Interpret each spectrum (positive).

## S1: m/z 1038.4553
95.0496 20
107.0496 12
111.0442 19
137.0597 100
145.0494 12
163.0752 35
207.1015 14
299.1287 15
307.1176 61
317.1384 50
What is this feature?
Fragments with one fitting formula: 107.0496 C7H7O+, 95.0496 C6H7O+. No formula scored well. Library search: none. Retention 5.9 min.

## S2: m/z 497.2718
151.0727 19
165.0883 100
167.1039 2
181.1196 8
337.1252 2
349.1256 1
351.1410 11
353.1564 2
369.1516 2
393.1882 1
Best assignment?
Candidate ion formulas, none certain: C24H42NaO9+, score 0.29. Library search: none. Retention 7.6 min.

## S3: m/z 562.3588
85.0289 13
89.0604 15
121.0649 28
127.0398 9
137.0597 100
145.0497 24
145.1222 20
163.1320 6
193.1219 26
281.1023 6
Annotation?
Candidate ion formulas, none certain: C28H52NO10+, score 0.57. Under C28H52NO10+: assigned ions: 281.1023 C14H17O6+, 193.1219 C12H17O2+, 163.1320 C8H19O3+, 145.1222 C8H17O2+, 145.0497 C6H9O4+, 127.0398 C6H7O3+, 121.0649 C8H9O+, 89.0604 C4H9O2+, 85.0289 C4H5O2+. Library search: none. Retention 7.0 min.

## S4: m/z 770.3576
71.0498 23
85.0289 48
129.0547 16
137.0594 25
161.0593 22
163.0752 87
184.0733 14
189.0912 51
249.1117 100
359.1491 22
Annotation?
Fragments with one fitting formula: 85.0289 C4H5O2+, 71.0498 C4H7O+. No formula scored well. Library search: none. Retention 6.4 min.

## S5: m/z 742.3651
103.0547 2
131.0492 67 C9H7O+
137.0597 4
163.0753 100 C10H11O2+
203.1065 18 C13H15O2+
327.1588 12 C20H23O4+
Identity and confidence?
Ion formula probably C36H56NO15+. This ion alone may not settle the call. Retention 6.4 min.

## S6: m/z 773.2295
57.0342 2
71.0497 8 C4H7O+
85.0289 13 C4H5O2+
97.0287 2
129.0545 4 C6H9O3+
135.0805 9 C9H11O+
163.0752 99 C10H11O2+
357.0615 4 C18H13O8+
358.9276 2
465.1178 100 C25H21O9+
Which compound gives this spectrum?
C37H41O18+; most likely C37H40O18 as [M+H]+. No structure assigned. Retention 5.9 min.

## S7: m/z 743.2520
131.0494 54 C9H7O+
132.0528 11
163.0753 71 C10H11O2+
164.0788 34
203.1070 12 C13H15O2+
327.1594 11 C20H23O4+
328.1606 8
411.1395 10 C21H24NaO7+
555.1821 8 C27H32NaO11+
743.2526 100 C35H44NaO16+ (precursor)
Identity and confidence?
Ion formula probably C35H44NaO16+. This scan alone may not settle the call. Retention 6.2 min.

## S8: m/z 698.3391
85.0290 13 C4H5O2+
107.0495 5 C7H7O+
119.0496 9 C8H7O+
127.0393 9 C6H7O3+
137.0598 100
145.0496 16 C6H9O4+
165.0912 10 C10H13O2+
193.1221 19 C12H17O2+
283.1335 13 C18H19O3+
285.1486 6 C18H21O3+
What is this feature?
C34H52NO14+; most likely C34H48O14 as [M+NH4]+. No structure assigned. Retention 6.3 min.

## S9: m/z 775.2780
211.0583 3 C8H12NaO5+
373.1107 5 C14H22NaO10+
387.1260 18 C15H24NaO10+
393.1305 2 C21H22NaO6+
405.1353 4
411.1410 11 C21H24NaO7+
555.1838 5
587.2095 2
743.2515 40 C35H44NaO16+ (CH4O lost)
775.2777 100 C36H48NaO17+ (precursor)
Identity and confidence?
Ion formula probably C36H48NaO17+. Retention 5.8 min.

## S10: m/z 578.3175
97.0287 8 C5H5O2+
107.0496 9 C7H7O+
115.0392 13 C5H7O3+
133.0496 9 C5H9O4+
133.0647 13 C9H9O+
137.0596 19
145.0495 7 C6H9O4+
161.0596 100 C10H9O2+
233.0804 7 C13H13O4+
251.0912 10 C13H15O5+
What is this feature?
Ion formula probably C27H48NO12+. Retention 6.6 min.

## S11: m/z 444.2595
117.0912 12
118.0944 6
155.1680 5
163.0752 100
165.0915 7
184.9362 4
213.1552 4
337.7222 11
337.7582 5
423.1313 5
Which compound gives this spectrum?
Candidate ion formulas, none certain: C22H38NO8+, score 0.26. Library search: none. Retention 6.2 min.

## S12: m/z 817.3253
261.2207 5
313.2742 11 C19H37O3+
373.1092 12
411.1395 8
429.1740 17
462.2954 5
555.1823 9 C27H32NaO11+
743.1262 7
743.2516 77 C35H44NaO16+ (C4H10O lost)
817.3239 100 C39H54NaO17+ (precursor)
Annotation?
C39H54NaO17+; most likely C39H54O17 as [M+Na]+. No structure assigned. This ion alone may not settle the call. Retention 6.8 min.

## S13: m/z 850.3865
85.0290 13 C4H5O2+
107.0495 13 C7H7O+
137.0597 100
145.0493 11 C6H9O4+
163.0752 26 C10H11O2+
193.1223 12 C12H17O2+
299.1293 8 C18H19O4+
311.1270 17 C19H19O4+
317.1384 17 C18H21O5+
447.1812 8 C27H27O6+
Identity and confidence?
Ion formula probably C42H60NO17+. This ion alone may not settle the call. Retention 5.8 min.

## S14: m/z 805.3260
83.8957 5
233.7356 6
361.1102 29 C13H22NaO10+
393.1344 7 C23H21O6+
418.9211 5
731.2498 28 C34H44NaO16+ (C4H10O lost)
805.3254 100 C38H54NaO17+ (precursor)
Identity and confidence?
Ion formula probably C38H54NaO17+. Retention 6.4 min.

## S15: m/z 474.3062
85.0289 11 C4H5O2+
119.0495 5 C8H7O+
127.0389 6 C6H7O3+
137.0597 100
145.0496 18 C6H9O4+
155.1068 3
183.1016 4 C10H15O3+
193.1223 23 C12H17O2+
201.1122 3
281.1026 4
Best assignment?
Ion formula probably C24H44NO8+. Retention 7.1 min.

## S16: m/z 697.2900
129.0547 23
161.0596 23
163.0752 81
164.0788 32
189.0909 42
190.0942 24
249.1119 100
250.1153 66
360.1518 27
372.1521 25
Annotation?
Candidate ion formulas, none certain: C25H49N2O20+, score 0.09. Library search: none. Retention 5.7 min.

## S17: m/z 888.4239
85.0290 3
103.0547 5 C8H7+
109.9074 2
131.0491 92 C9H7O+
137.0598 7
163.0752 100 C10H11O2+
203.1067 20 C13H15O2+
327.1598 10 C20H23O4+
373.7246 2
546.9503 3
Annotation?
C42H66NO19+; most likely C42H62O19 as [M+NH4]+. No structure assigned. This scan alone may not settle the call. Retention 6.0 min.

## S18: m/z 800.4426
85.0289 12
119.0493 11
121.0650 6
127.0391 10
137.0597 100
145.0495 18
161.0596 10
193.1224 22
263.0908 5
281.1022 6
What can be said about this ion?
Fragments with one fitting formula: 85.0289 C4H5O2+. No formula scored well. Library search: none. Retention 7.1 min.

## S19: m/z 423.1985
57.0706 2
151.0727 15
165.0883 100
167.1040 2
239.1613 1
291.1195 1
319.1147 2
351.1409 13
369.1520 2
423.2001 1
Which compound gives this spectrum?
Candidate ion formulas, none certain: C20H32NaO8+, score 0.31. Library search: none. Retention 7.6 min.

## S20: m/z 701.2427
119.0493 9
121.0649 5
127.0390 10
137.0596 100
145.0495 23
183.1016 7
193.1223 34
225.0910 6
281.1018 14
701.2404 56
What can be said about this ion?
Candidate ion formulas, none certain: C35H41O15+, score 0.26. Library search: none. Retention 5.7 min.

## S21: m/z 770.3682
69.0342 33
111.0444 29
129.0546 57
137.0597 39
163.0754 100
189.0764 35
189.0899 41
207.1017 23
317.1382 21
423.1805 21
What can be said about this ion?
Fragments with one fitting formula: 111.0444 C6H7O2+, 69.0342 C4H5O+. No formula scored well. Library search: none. Retention 5.9 min.

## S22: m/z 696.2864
71.0498 27 C4H7O+
85.0289 40 C4H5O2+
129.0547 20 C6H9O3+
137.0597 19
161.0596 28 C10H9O2+
163.0752 78 C10H11O2+
171.0804 15 C12H11O+
189.0909 64 C12H13O2+
249.1120 100 C14H17O4+
359.1485 20 C20H23O6+
Which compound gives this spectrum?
Ion formula probably C33H46NO15+. Retention 5.7 min.

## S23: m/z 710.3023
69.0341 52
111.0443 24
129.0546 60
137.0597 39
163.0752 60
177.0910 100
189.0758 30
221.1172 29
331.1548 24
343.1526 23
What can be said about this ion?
Fragments with one fitting formula: 69.0341 C4H5O+. Candidate ion formulas, none certain: C34H48NO15+, score 0.21. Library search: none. Retention 5.9 min.

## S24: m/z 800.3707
129.0551 12 C6H9O3+
137.0600 13
163.0756 17 C10H11O2+
175.0757 17 C11H11O2+
189.0753 10 C8H13O5+
189.0914 11 C12H13O2+
249.1121 21 C14H17O4+
271.0964 15 C16H15O4+
299.1273 46 C18H19O4+
359.1484 100 C20H23O6+
Which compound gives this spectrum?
Ion formula probably C38H58NO17+. Retention 6.4 min.

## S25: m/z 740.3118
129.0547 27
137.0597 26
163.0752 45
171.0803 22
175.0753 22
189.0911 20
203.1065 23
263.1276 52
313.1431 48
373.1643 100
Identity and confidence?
Candidate ion formulas, none certain: C35H50NO16+, score 0.29. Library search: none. Retention 6.1 min.

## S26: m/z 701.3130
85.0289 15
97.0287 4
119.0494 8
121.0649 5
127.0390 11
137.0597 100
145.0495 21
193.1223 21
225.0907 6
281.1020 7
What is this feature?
Fragments with one fitting formula: 85.0289 C4H5O2+. Candidate ion formulas, none certain: C37H49O13+, score 0.13. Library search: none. Retention 5.8 min.

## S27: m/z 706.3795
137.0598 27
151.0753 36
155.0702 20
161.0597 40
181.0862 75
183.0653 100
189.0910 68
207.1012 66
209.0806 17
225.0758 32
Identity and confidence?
Candidate ion formulas, none certain: C37H56NO12+, score 0.13. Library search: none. Retention 6.7 min.

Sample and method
Sample origin: Illicium verum
Acquired on: Orbitrap Fusion
Sample: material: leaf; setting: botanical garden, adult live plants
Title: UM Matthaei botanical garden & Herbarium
